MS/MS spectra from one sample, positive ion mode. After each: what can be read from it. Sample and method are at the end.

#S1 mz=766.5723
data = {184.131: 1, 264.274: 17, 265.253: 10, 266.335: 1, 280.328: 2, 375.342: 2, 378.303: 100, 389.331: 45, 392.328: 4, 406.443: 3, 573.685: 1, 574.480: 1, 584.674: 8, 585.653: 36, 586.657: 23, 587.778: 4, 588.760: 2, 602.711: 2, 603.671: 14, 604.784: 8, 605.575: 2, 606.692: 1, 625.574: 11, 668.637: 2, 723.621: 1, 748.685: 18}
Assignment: Probably PC 36:3, C44H82NO8P, as [M+H-H2O]+. Retention time: 3513 s.

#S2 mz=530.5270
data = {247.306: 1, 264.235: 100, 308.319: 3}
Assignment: The ion is C36H68NO+. This ion alone may not settle the call. Some main peaks are unassigned, so the spectrum may be mixed. Retention time: 3515 s.

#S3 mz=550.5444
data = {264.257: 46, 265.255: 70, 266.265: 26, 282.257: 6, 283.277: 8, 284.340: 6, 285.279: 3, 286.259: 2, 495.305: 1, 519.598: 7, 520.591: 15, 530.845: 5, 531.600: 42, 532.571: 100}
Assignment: The ion is C36H70NO2+. What was isolated is the M+2 isotope of that ion. Retention time: 3515 s.

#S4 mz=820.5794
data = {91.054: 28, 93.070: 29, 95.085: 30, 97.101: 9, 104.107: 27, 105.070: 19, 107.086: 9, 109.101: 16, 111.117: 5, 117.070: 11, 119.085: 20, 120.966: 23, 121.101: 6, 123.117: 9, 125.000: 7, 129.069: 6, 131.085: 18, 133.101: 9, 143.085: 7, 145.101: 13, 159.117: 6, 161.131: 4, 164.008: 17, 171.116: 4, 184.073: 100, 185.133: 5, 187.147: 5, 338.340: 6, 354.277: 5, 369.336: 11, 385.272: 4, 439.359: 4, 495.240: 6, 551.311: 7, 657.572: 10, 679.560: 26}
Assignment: Tentative composition C47H83NO8P+. Likely class: Glycerophospholipids. (p = 0.84). Retention time: 3515 s.
Fragment ions: 91.054 C7H7+ | 93.070 C7H9+ | 95.085 C7H11+ | 97.101 C7H13+ | 104.107 C5H14NO+ | 105.070 C8H9+ | 107.086 C8H11+ | 109.101 C8H13+ | 111.117 C8H15+ | 117.070 C9H9+ | 119.085 C9H11+ | 121.101 C9H13+ | 123.117 C9H15+ | 125.000 C2H6O4P+ | 129.069 C10H9+ | 131.085 C10H11+ | 133.101 C10H13+ | 143.085 C11H11+ | 145.101 C11H13+ | 159.117 C12H15+ | 184.073 C5H15NO4P+ | 185.133 C14H17+ | 187.147 C14H19+ | 338.340 C22H44NO+ | 369.336 C23H45O3+ | 551.311 C30H48O7P+

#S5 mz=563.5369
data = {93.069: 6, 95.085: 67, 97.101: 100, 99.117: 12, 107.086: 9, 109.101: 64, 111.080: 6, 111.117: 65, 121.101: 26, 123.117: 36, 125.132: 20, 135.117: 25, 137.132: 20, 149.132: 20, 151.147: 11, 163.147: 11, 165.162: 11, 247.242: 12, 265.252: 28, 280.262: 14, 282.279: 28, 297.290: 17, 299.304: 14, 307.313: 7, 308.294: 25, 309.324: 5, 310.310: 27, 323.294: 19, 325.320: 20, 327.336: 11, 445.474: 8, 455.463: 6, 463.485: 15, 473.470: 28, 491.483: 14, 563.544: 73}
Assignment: Ranked ion formulas (unconfirmed): C37H71O3+ (score 0.61, explains 78%). Under C37H71O3+: assigned ions: 491.483 C33H63O2+, 473.470 C33H61O+, 463.485 C32H63O+, 323.294 C21H39O2+, 265.252 C18H33O+, 247.242 C18H31+, 163.147 C12H19+, 151.147 C11H19+, 149.132 C11H17+, 137.132 C10H17+, 135.117 C10H15+, 125.132 C9H17+, 123.117 C9H15+, 121.101 C9H13+, 111.117 C8H15+, 111.080 C7H11O+, 109.101 C8H13+, 107.086 C8H11+, 99.117 C7H15+, 97.101 C7H13+, 95.085 C7H11+, 93.069 C7H9+. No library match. Retention time: 3544 s.

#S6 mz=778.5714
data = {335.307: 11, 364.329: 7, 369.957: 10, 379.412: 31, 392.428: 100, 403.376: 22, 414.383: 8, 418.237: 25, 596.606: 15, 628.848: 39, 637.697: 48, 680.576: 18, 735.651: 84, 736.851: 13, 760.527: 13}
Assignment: Tentative composition C45H81NO7P+. Retention time: 3556 s.

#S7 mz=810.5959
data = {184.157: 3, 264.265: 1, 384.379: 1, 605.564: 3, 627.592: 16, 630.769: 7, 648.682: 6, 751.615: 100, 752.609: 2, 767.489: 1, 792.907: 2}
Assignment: Tentative composition C46H85NO8P+. Retention time: 3558 s.

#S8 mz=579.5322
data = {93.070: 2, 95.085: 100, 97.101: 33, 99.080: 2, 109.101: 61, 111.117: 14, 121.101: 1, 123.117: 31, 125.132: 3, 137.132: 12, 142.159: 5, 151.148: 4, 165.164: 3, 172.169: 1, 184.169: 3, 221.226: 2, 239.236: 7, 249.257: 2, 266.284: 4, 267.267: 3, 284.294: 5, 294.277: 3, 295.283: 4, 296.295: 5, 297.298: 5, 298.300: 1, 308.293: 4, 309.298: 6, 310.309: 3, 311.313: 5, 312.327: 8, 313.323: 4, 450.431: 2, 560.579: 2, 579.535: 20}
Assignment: Tentative composition C37H71O4+. Retention time: 3561 s.
Fragment ions: 95.085 C7H11+ | 97.101 C7H13+ | 109.101 C8H13+ | 111.117 C8H15+ | 123.117 C9H15+ | 137.132 C10H17+ | 151.148 C11H19+ | 239.236 C16H31O+ | 579.535 precursor

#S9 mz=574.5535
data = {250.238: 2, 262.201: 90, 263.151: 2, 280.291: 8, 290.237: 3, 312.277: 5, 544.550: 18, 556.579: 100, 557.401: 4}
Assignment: The ion is C38H72NO2+. A better scan would help confirm this. Some main peaks are unassigned, so the spectrum may be mixed. Retention time: 3562 s.

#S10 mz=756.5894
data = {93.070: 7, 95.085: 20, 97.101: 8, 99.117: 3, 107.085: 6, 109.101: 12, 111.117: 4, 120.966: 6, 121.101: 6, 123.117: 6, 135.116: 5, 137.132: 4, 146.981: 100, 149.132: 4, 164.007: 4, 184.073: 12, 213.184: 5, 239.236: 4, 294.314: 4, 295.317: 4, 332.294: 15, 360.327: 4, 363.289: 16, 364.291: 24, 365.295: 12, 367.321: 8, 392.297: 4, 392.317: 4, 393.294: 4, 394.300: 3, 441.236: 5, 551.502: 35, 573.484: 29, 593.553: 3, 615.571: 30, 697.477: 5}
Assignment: The ion is C43H83NO7P+. Retention time: 3572 s.

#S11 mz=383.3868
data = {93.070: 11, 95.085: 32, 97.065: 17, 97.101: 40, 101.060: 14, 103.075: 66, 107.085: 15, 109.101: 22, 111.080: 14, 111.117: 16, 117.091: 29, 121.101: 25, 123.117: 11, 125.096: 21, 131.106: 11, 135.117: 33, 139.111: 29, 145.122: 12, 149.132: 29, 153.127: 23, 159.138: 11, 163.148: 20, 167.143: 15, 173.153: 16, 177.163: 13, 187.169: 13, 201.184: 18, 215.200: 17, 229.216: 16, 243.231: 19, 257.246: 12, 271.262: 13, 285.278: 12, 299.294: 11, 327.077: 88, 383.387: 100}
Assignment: Likely formula C25H50O2 ([M+H]+, ion C25H51O2+). Likely class: Fatty Acyls. (p = 0.87). Retention time: 3577 s.
Fragment ions: 93.070 C7H9+ | 95.085 C7H11+ | 97.065 C6H9O+ | 97.101 C7H13+ | 101.060 C5H9O2+ | 103.075 C5H11O2+ | 107.085 C8H11+ | 109.101 C8H13+ | 111.080 C7H11O+ | 111.117 C8H15+ | 117.091 C6H13O2+ | 121.101 C9H13+ | 123.117 C9H15+ | 125.096 C8H13O+ | 131.106 C7H15O2+ | 135.117 C10H15+ | 139.111 C9H15O+ | 145.122 C8H17O2+ | 149.132 C11H17+ | 153.127 C10H17O+ | 159.138 C9H19O2+ | 163.148 C12H19+ | 167.143 C11H19O+ | 173.153 C10H21O2+ | 177.163 C13H21+ | 187.169 C11H23O2+ (C14H28 lost) | 201.184 C12H25O2+ (C13H26 lost) | 215.200 C13H27O2+ (C12H24 lost) | 229.216 C14H29O2+ (C11H22 lost) | 243.231 C15H31O2+ (C10H20 lost) | 257.246 C16H33O2+ (C9H18 lost) | 271.262 C17H35O2+ (C8H16 lost) | 285.278 C18H37O2+ (C7H14 lost) | 299.294 C19H39O2+ (C6H12 lost) | 383.387 precursor
Candidates for C25H50O2 [M+H]+, with the chance of each: Methyl tetracosanoate, CCCCCCCCCCCCCCCCCCCCCCCC(=O)OC: 0.38 | none of these: 0.62

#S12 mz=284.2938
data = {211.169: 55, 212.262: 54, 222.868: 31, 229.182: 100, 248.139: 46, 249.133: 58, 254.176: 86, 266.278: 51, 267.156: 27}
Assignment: The ion is C18H38NO+. Retention time: 3583 s.

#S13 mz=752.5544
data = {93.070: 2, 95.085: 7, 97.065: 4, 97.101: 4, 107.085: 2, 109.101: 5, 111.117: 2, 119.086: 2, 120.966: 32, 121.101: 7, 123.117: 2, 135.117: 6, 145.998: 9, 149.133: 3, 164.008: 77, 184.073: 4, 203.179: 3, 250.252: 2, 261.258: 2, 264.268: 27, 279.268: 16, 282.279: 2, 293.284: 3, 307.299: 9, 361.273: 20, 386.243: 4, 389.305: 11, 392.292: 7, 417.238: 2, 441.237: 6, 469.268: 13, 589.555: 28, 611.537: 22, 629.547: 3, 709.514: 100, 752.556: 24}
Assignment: Losses from the precursor: C2H8NO4P to 611.537. Low-mass fragments fit 135.117 C10H15+, 121.101 C9H13+, 95.085 C7H11+. Formula: undetermined. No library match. Retention time: 3604 s.

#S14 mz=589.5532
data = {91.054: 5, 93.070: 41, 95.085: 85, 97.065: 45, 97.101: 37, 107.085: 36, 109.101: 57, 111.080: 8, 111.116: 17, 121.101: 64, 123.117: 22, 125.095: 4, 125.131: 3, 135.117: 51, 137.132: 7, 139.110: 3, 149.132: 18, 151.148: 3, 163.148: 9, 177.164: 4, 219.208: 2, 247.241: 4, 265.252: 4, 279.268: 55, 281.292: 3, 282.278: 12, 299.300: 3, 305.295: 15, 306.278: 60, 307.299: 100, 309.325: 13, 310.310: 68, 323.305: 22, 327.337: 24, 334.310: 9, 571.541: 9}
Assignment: Tentative composition C39H73O3+. (p = 0.59). Retention time: 3609 s.
Fragment ions: 91.054 C7H7+ | 93.070 C7H9+ | 95.085 C7H11+ | 97.065 C6H9O+ | 97.101 C7H13+ | 107.085 C8H11+ | 109.101 C8H13+ | 111.080 C7H11O+ | 111.116 C8H15+ | 121.101 C9H13+ | 123.117 C9H15+ | 125.095 C8H13O+ | 135.117 C10H15+ | 137.132 C10H17+ | 149.132 C11H17+ | 163.148 C12H19+ | 177.164 C13H21+ | 265.252 C18H33O+ | 279.268 C19H35O+ | 307.299 C21H39O+

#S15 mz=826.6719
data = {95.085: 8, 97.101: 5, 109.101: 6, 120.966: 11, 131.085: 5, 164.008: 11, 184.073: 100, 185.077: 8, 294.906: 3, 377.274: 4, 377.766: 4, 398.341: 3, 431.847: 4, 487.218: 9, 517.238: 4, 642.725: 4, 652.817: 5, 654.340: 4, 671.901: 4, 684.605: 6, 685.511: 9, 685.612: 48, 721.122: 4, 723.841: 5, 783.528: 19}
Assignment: Low-mass fragments fit 109.101 C8H13+, 97.101 C7H13+, 95.085 C7H11+. Formula: undetermined. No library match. Retention time: 3619 s.

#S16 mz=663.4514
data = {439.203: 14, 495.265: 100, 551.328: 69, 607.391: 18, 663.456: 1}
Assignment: [M+H]+ of C42H63O4P; probably Tris(2,4-di-tert-butylphenyl)phosphate, CC(C)(C)c1ccc(OP(=O)(Oc2ccc(C(C)(C)C)cc2C(C)(C)C)Oc2ccc(C(C)(C)C)cc2C(C)(C)C)c(C(C)(C)C)c1 or a near isomer. (p = 0.75). Retention time: 3642 s.
Fragment ions: 439.203 C26H32O4P+ | 495.265 C30H40O4P+ (C12H24 lost) | 551.328 C34H48O4P+ (C8H16 lost) | 607.391 C38H56O4P+ (C4H8 lost) | 663.456 precursor
Candidates for C42H63O4P [M+H]+, with the chance of each: Tris(2,4-di-tert-butylphenyl)phosphate, CC(C)(C)c1ccc(OP(=O)(Oc2ccc(C(C)(C)C)cc2C(C)(C)C)Oc2ccc(C(C)(C)C)cc2C(C)(C)C)c(C(C)(C)C)c1: 0.40 | tris(3,5-ditert-butylphenyl) phosphate, CC(C)(C)c1cc(OP(=O)(Oc2cc(C(C)(C)C)cc(C(C)(C)C)c2)Oc2cc(C(C)(C)C)cc(C(C)(C)C)c2)cc(C(C)(C)C)c1: 0.04 | none of these: 0.56

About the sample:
Source: Mus musculus
Acquired on: LTQ Orbitrap Velos
Study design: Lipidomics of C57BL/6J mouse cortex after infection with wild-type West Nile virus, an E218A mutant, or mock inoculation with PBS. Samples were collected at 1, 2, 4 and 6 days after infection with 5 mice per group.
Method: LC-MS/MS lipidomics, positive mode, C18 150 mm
Material: brain cortex
Extract: MPLEx chloroform/methanol, lipid phase
Strain: C57BL/6J
Time: 4 days
Treatment: mock (PBS)
Dataset: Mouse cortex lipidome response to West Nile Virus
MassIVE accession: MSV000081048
